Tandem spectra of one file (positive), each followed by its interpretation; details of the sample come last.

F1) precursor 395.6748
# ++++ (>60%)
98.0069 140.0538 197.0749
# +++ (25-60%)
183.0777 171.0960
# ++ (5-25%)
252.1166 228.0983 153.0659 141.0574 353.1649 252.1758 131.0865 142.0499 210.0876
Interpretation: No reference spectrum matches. No confident formula. Elutes at 5.8 min.

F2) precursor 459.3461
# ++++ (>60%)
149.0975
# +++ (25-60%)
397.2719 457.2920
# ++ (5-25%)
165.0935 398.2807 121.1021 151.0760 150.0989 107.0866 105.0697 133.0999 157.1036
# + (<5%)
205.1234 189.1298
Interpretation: C29H47O4+; most likely C29H46O4 as [M+H]+. No structure assigned. Class: Prenol lipids. A better scan would help confirm this. Elutes at 6.7 min.
Assigned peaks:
m/z 105.0697 C8H9+
m/z 107.0866 C8H11+
m/z 121.1021 C9H13+
m/z 149.0975 C10H13O+
m/z 151.0760 C9H11O2+
m/z 157.1036 C12H13+
m/z 165.0935 C10H13O2+
m/z 189.1298 C13H17O+
m/z 205.1234 C13H17O2+

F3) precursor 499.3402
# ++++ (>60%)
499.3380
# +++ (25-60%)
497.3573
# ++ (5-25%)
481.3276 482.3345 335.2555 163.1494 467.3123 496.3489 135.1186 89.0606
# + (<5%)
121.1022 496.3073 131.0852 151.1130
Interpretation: C29H48NaO5+; most likely C29H48O5 as [M+Na]+. No structure assigned. Class: Prenol lipids. A better scan would help confirm this. Elutes at 7.1 min.
Assigned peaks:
m/z 121.1022 C9H13+
m/z 135.1186 C10H15+
m/z 151.1130 C10H15O+
m/z 163.1494 C12H19+
m/z 335.2555 C19H36NaO3+
m/z 467.3123 C28H44NaO4+ (CH4O lost)
m/z 481.3276 C29H46NaO4+ (H2O lost)
m/z 499.3380 precursor
Candidates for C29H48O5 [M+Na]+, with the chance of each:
Cc1c(C)c2c(c(C)c1O)CCC(C)(CCCC(C)CCCC(C)(O)CCCC(C)C(=O)O)O2 (in silico) (14%)
CC1=C(C)C(=O)C(CCC(C)(O)CCCC(C)CCCC(C)CCCC(C)C(=O)O)=C(C)C1=O (10%)
none of these (76%)

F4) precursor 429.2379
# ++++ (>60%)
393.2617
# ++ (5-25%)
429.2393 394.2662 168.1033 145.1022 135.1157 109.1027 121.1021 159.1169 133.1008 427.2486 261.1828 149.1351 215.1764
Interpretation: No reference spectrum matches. No confident formula. Precursor loses HCl to 393.2617. By mass alone: 149.1351 C11H17+, 109.1027 C8H13+. Elutes at 6.4 min.

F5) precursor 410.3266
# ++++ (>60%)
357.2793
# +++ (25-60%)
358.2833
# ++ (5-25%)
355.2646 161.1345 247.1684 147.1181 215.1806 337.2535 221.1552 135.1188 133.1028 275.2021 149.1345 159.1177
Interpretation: [M+NH4]+ of C24H40O4; a weak lead is ChenoDeoxyCholic acid, CC(CCC(=O)O)C1CCC2C3C(O)CC4CC(O)CCC4(C)C3CCC12C or something close to it. Class: Steroids and steroid derivatives. Elutes at 6.0 min.
Assigned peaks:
m/z 133.1028 C10H13+
m/z 135.1188 C10H15+
m/z 147.1181 C11H15+
m/z 149.1345 C11H17+
m/z 159.1177 C12H15+
m/z 161.1345 C12H17+
m/z 215.1806 C16H23+
m/z 221.1552 C14H21O2+
m/z 357.2793 C24H37O2+ (2 H2O + NH3 lost)
Candidates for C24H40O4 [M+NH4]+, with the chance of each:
Deoxycholic acid, CC(CCC(=O)O)C1CCC2C3CCC4CC(O)CCC4(C)C3CC(O)C12C (10%)
Hyodeoxycholic acid, CC(CCC(=O)O)C1CCC2C3CC(O)C4CC(O)CCC4(C)C3CCC12C (8%)
ChenoDeoxyCholic acid, CC(CCC(=O)O)C1CCC2C3C(O)CC4CC(O)CCC4(C)C3CCC12C (4%)
none of these (78%)

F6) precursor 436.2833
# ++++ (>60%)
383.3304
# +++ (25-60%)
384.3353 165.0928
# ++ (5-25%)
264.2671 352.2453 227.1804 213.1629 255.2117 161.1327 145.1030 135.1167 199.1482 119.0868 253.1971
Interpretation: Best ion formula, uncertain: C23H43KNO4+. This ion alone may not settle the call. Elutes at 6.2 min.

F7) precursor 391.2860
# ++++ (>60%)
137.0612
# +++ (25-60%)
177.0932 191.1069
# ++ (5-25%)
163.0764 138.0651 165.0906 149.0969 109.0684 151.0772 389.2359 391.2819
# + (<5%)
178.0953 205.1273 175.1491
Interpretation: C24H39O4+; most likely C24H38O4 as [M+H]+. No structure assigned. Elutes at 7.2 min.
Assigned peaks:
m/z 137.0612 C8H9O2+
m/z 149.0969 C10H13O+
m/z 151.0772 C9H11O2+
m/z 163.0764 C10H11O2+
m/z 165.0906 C10H13O2+
m/z 175.1491 C13H19+
m/z 177.0932 C11H13O2+
m/z 191.1069 C12H15O2+

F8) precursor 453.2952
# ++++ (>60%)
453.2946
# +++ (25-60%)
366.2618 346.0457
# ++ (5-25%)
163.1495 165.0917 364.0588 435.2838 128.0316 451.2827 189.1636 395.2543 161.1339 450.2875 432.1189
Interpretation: C22H42N2NaO6+; most likely C22H42N2O6 as [M+Na]+. No structure assigned. Class: Carboxylic acids and derivatives. A better scan would help confirm this. Elutes at 6.6 min.
Assigned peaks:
m/z 128.0316 C3H7NNaO3+
m/z 161.1339 C12H17+
m/z 163.1495 C12H19+
m/z 165.0917 C10H13O2+
m/z 366.2618 C19H37NNaO4+ (C3H5NO2 lost)
m/z 435.2838 C22H40N2NaO5+ (H2O lost)
m/z 453.2946 precursor
Candidates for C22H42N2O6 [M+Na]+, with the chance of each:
N-3-hydroxy-13-methyl-hexadecanoyl glycyl-serine, CC(C)CCCCCCCCCCCC(O)CC(=O)NCC(=O)NC(CO)C(=O)O (21%)
CCCCCCCCCCCCCCC(O)CC(=O)NCC(=O)NC(CO)C(=O)O (in silico) (5%)
CCCC(C)CCCCCCCCCC(O)CC(=O)NCC(=O)NC(CO)C(=O)O (3%)
none of these (71%)

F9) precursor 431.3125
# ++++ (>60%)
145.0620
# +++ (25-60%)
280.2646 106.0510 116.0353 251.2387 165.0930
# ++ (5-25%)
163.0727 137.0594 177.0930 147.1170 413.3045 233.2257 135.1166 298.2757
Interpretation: [M+H]+ of C22H42N2O6; a weak lead is N-3-hydroxy-13-methyl-hexadecanoyl glycyl-serine, CC(C)CCCCCCCCCCCC(O)CC(=O)NCC(=O)NC(CO)C(=O)O or something close to it. Class: Carboxylic acids and derivatives. Elutes at 6.5 min.
Assigned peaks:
m/z 106.0510 C3H8NO3+
m/z 116.0353 C4H6NO3+
m/z 135.1166 C10H15+
m/z 137.0594 C8H9O2+
m/z 145.0620 C5H9N2O3+
m/z 147.1170 C11H15+
m/z 163.0727 C5H11N2O4+
m/z 165.0930 C10H13O2+
m/z 177.0930 C11H13O2+
m/z 251.2387 C17H31O+
m/z 280.2646 C18H34NO+
m/z 298.2757 C18H36NO2+
m/z 413.3045 C22H41N2O5+ (H2O lost)
Candidates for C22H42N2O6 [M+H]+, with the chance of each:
N-3-hydroxy-13-methyl-hexadecanoyl glycyl-serine, CC(C)CCCCCCCCCCCC(O)CC(=O)NCC(=O)NC(CO)C(=O)O (60%)
CCCCCCCCCCCCCCC(O)CC(=O)NCC(=O)NC(CO)C(=O)O (in silico) (4%)
none of these (36%)

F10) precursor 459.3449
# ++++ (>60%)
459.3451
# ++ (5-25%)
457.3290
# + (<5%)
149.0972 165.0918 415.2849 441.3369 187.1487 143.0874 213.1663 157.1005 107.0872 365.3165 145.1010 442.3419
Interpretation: Best ion formula, uncertain: C29H47O4+. A better scan would help confirm this. Elutes at 6.1 min.
Assigned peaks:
m/z 107.0872 C8H11+
m/z 143.0874 C11H11+
m/z 145.1010 C11H13+
m/z 149.0972 C10H13O+
m/z 165.0918 C10H13O2+
m/z 187.1487 C14H19+
m/z 213.1663 C16H21+
m/z 415.2849 C26H39O4+ (C3H8 lost)
m/z 441.3369 C29H45O3+ (H2O lost)
m/z 459.3451 precursor

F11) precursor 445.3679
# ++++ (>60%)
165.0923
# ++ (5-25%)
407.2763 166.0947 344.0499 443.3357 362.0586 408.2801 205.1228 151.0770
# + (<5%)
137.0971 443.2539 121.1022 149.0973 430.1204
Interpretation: C29H49O3+; most likely C29H48O3 as [M+H]+. No structure assigned. Class: Prenol lipids. Elutes at 7.1 min.
Assigned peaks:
m/z 151.0770 C9H11O2+
m/z 165.0923 C10H13O2+
m/z 205.1228 C13H17O2+

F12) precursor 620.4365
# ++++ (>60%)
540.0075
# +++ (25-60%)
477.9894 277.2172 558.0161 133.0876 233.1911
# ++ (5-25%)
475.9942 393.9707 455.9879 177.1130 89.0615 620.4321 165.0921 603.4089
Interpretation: Best ion formula, uncertain: C32H62NO10+. Some main peaks are unassigned, so the spectrum may be mixed. Elutes at 6.7 min.

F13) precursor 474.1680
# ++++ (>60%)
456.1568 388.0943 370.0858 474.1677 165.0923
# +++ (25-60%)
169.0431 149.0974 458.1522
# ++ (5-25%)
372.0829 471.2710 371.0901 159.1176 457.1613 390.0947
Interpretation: C25H29ClNO6+; most likely C25H28ClNO6 as [M+H]+. No structure assigned. A better scan would help confirm this. Elutes at 6.4 min.
Assigned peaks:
m/z 149.0974 C10H13O+
m/z 159.1176 C12H15+
m/z 165.0923 C10H13O2+
m/z 169.0431 C9H10ClO+
m/z 370.0858 C20H17ClNO4+
m/z 372.0829 C23H15ClNO2+
m/z 388.0943 C20H19ClNO5+ (C5H10O lost)
m/z 390.0947 C23H17ClNO3+ (C2H12O3 lost)
m/z 456.1568 C25H27ClNO5+ (H2O lost)
m/z 474.1677 precursor
Candidates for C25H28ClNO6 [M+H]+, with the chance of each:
CCOc1c(Cl)cccc1Cc1cc2c(=O)c(C(=O)O)cn(C(CO)C(C)C)c2cc1OC (in silico) (13%)
none of these (87%)

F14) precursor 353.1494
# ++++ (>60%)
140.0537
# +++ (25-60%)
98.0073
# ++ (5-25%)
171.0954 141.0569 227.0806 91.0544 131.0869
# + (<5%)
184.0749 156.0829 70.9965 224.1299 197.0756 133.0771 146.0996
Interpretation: Best ion formula, uncertain: C16H25N4OS2+. Elutes at 5.8 min.
Assigned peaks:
m/z 91.0544 C7H7+
m/z 98.0073 C4H4NS+
m/z 131.0869 C10H11+
m/z 140.0537 C7H10NS+
m/z 171.0954 C8H15N2S+

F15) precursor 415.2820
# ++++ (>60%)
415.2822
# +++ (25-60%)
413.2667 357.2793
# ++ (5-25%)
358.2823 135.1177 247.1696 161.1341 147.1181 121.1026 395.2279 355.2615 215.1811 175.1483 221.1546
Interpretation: Composition C24H40NaO4+; not identified further. Class: Steroids and steroid derivatives. Elutes at 6.0 min.
Assigned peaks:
m/z 121.1026 C9H13+
m/z 135.1177 C10H15+
m/z 147.1181 C11H15+
m/z 161.1341 C12H17+
m/z 215.1811 C16H23+
m/z 355.2615 C22H36NaO2+ (C2H4O2 lost)
m/z 415.2822 precursor

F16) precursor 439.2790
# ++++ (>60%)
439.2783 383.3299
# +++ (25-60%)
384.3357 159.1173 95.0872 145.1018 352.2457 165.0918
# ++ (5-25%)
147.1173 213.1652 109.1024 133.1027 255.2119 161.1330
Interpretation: Best ion formula, uncertain: C21H40N2NaO6+. A better scan would help confirm this. Elutes at 6.2 min.
Assigned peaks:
m/z 95.0872 C7H11+
m/z 109.1024 C8H13+
m/z 133.1027 C10H13+
m/z 145.1018 C11H13+
m/z 147.1173 C11H15+
m/z 159.1173 C12H15+
m/z 161.1330 C12H17+
m/z 165.0918 C10H13O2+
m/z 213.1652 C16H21+
m/z 352.2457 C18H35NNaO4+ (C3H5NO2 lost)
m/z 439.2783 precursor

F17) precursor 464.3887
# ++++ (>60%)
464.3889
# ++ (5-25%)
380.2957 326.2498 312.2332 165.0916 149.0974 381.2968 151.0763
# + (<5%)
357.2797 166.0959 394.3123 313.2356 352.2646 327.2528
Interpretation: Best ion formula, uncertain: C32H50NO+. A better scan would help confirm this. Elutes at 7.1 min.
Assigned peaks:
m/z 149.0974 C10H13O+
m/z 312.2332 C21H30NO+
m/z 326.2498 C22H32NO+
m/z 352.2646 C24H34NO+
m/z 380.2957 C26H38NO+ (C6H12 lost)
m/z 394.3123 C27H40NO+ (C5H10 lost)
m/z 464.3889 precursor

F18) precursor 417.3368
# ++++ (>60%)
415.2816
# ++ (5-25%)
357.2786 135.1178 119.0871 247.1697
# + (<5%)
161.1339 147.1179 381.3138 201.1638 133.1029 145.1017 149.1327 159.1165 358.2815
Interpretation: Best ion formula, uncertain: C27H45O3+. Some main peaks are unassigned, so the spectrum may be mixed. Elutes at 5.9 min.

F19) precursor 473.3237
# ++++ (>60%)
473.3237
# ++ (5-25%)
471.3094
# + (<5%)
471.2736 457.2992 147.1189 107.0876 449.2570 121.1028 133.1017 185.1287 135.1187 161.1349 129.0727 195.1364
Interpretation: Best ion formula, uncertain: C27H46NaO5+. A better scan would help confirm this. Elutes at 6.1 min.

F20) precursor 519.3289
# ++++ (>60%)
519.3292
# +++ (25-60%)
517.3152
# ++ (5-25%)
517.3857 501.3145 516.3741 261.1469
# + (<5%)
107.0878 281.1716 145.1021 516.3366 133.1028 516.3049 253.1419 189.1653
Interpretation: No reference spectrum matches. No confident formula. By mass alone: 133.1028 C10H13+, 107.0878 C8H11+. Elutes at 5.9 min.

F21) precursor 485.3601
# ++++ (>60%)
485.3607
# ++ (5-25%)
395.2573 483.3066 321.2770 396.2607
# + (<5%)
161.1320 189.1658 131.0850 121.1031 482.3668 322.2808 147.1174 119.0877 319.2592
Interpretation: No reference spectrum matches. No confident formula. By mass alone: 121.1031 C9H13+. Elutes at 7.2 min.

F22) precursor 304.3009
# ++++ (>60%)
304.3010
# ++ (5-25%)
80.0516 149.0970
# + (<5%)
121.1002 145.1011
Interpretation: Best ion formula, uncertain: C21H38N+. Class: Pyridines and derivatives. Elutes at 6.9 min.
Assigned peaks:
m/z 80.0516 C5H6N+
m/z 145.1011 C11H13+
m/z 304.3010 precursor

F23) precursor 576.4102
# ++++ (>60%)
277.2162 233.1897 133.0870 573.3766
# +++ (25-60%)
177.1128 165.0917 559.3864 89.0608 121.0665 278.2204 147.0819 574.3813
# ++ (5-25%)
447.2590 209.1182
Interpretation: Tentatively Anapoe-X-114, CC(C)(C)CC(C)(C)c1ccc(OCCOCCOCCOCCOCCOCCOCCOCCO)cc1 (C30H54O9, [M+NH4]+). Elutes at 6.7 min.
Assigned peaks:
m/z 89.0608 C4H9O2+
m/z 121.0665 C8H9O+
m/z 133.0870 C6H13O3+
m/z 147.0819 C10H11O+
m/z 165.0917 C10H13O2+
m/z 177.1128 C8H17O4+
m/z 209.1182 C12H17O3+
m/z 233.1897 C16H25O+
m/z 277.2162 C18H29O2+
m/z 447.2590 C22H39O9+
m/z 559.3864 C30H55O9+ (NH3 lost)
Candidates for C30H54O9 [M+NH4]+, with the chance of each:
Anapoe-X-114, CC(C)(C)CC(C)(C)c1ccc(OCCOCCOCCOCCOCCOCCOCCOCCO)cc1 (56%)
none of these (44%)

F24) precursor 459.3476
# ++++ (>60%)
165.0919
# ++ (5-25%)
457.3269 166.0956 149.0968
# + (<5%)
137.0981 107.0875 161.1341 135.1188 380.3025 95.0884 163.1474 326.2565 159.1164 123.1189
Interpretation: Best ion formula, uncertain: C29H47O4+. Class: Prenol lipids. Elutes at 7.1 min.
Assigned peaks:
m/z 137.0981 C9H13O+
m/z 149.0968 C10H13O+
m/z 165.0919 C10H13O2+

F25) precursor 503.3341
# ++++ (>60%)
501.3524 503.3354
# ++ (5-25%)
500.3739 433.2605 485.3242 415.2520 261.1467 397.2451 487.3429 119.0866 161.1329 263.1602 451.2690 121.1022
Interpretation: Best ion formula, uncertain: C28H48NaO6+. A better scan would help confirm this. Elutes at 6.8 min.

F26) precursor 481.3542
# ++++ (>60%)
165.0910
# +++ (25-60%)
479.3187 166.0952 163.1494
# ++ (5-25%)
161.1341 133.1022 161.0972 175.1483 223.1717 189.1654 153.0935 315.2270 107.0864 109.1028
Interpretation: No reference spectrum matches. No confident formula. By mass alone: 161.1341 C12H17+, 109.1028 C8H13+, 107.0864 C8H11+. Elutes at 7.1 min.

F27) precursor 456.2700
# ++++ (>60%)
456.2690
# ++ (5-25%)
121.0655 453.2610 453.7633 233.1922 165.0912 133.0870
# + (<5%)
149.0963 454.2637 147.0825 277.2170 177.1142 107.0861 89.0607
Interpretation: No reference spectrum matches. No confident formula. By mass alone: 89.0607 C4H9O2+. Possible markers: 89.0607 (polyethylene glycol unit). Elutes at 6.6 min.

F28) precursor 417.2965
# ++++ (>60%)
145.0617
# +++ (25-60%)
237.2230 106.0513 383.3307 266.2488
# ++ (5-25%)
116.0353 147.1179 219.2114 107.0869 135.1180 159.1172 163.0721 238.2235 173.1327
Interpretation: C21H41N2O6+; most likely C21H40N2O6 as [M+H]+. No structure assigned. Elutes at 6.2 min.
Assigned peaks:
m/z 106.0513 C3H8NO3+
m/z 107.0869 C8H11+
m/z 116.0353 C4H6NO3+
m/z 135.1180 C10H15+
m/z 145.0617 C5H9N2O3+
m/z 147.1179 C11H15+
m/z 159.1172 C12H15+
m/z 163.0721 C5H11N2O4+
m/z 173.1327 C13H17+
m/z 219.2114 C16H27+
m/z 237.2230 C16H29O+
m/z 266.2488 C17H32NO+
Candidates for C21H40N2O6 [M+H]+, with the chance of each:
CCCCCCCCCCCCCC(O)CC(=O)NCC(=O)NC(CO)C(=O)O (in silico) (17%)
CC(C)CCCCCCCCCCC(O)CC(=O)NCC(=O)NC(CO)C(=O)O (in silico) (5%)
none of these (78%)

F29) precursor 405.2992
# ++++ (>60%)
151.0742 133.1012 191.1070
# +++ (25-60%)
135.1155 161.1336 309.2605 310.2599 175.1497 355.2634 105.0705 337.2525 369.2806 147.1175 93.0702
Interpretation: Best ion formula, uncertain: C25H41O4+. Class: Steroids and steroid derivatives. Elutes at 6.6 min.
Assigned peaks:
m/z 93.0702 C7H9+
m/z 105.0705 C8H9+
m/z 133.1012 C10H13+
m/z 147.1175 C11H15+
m/z 161.1336 C12H17+
m/z 175.1497 C13H19+
m/z 191.1070 C12H15O2+
m/z 309.2605 C23H33+ (C2H8O4 lost)
m/z 337.2525 C24H33O+ (CH8O3 lost)
m/z 355.2634 C24H35O2+ (CH6O2 lost)
m/z 369.2806 C25H37O2+ (2 H2O lost)

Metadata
Organism or sample type: Homo sapiens
Instrument: maXis
Preparation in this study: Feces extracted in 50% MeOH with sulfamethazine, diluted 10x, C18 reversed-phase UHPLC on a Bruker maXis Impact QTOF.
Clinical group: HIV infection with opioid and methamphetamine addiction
Treatment: with buffer
Method: C18 RP-UHPLC, Bruker maXis Impact
Extract: 50% methanol
Material: feces
Project: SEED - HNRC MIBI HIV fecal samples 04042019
Keywords: CMI, SEED, HIV, fecal, Human
